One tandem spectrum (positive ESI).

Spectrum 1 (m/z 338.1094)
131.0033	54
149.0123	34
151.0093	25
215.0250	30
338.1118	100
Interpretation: Best ion formula, uncertain: C18H18NaO5+. What was isolated is the M+1 isotope of that ion. Retention time: 7.0 min.

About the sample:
Species: Homo sapiens
Mass spectrometer: maXis
Preparation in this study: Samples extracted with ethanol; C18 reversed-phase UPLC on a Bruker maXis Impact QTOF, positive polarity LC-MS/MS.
Material: feces
Method: C18 RP-UPLC maXis Impact positive mode
Clinical group: healthy late preterm infant
Tags: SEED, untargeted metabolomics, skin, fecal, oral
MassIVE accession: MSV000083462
